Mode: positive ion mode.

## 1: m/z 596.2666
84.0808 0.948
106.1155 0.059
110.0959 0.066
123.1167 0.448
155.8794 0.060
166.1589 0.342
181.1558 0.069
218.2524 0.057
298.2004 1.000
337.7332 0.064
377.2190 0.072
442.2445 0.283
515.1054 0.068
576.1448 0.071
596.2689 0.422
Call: Ion formula probably C27H43NNaO12+. Another ion of the same compound would help confirm this. (p = 0.76). It comes off at 174 s.

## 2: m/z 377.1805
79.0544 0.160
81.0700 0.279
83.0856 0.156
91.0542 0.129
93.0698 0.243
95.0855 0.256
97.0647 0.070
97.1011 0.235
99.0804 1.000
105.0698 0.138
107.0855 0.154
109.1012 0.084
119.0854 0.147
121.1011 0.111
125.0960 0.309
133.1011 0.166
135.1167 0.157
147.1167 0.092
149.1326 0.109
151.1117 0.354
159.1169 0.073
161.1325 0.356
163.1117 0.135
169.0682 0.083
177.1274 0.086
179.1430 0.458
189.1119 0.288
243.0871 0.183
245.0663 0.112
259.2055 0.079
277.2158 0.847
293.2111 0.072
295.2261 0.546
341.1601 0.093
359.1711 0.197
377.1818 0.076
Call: Losses from the precursor: H2O to 359.1711. By mass alone: 161.1325 C12H17+, 151.1117 C10H15O+, 133.1011 C10H13+, 97.1011 C7H13+, 95.0855 C7H11+, 93.0698 C7H9+, 81.0700 C6H9+, 79.0544 C6H7+. It comes off at 268 s.

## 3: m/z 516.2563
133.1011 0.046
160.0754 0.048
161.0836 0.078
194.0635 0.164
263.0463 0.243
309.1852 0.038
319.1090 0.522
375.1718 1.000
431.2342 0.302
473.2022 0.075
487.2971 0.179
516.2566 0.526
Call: Unassigned. It comes off at 361 s.

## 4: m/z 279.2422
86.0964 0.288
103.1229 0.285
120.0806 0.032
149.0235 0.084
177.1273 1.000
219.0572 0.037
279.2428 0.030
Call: Ion formula probably C17H31N2O+. (p = 0.65). It comes off at 133 s.

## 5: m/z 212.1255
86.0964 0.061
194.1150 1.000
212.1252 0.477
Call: Losses from the precursor: H2O to 194.1150. Assigned ions: 194.1150 C9H17NNaO2+, 86.0964 C5H12N+. Ion formula probably C9H19NNaO3+. (p = 0.73). It comes off at 126 s.

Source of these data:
Species: Homo sapiens
Acquired on: Q Exactive
Preparation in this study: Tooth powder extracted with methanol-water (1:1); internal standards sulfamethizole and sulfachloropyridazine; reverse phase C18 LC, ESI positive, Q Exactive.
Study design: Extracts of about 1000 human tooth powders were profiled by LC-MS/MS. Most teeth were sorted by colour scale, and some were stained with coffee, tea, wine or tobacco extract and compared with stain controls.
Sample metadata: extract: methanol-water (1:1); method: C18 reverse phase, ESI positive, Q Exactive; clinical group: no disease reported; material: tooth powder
Project: phase2 1000 teeth
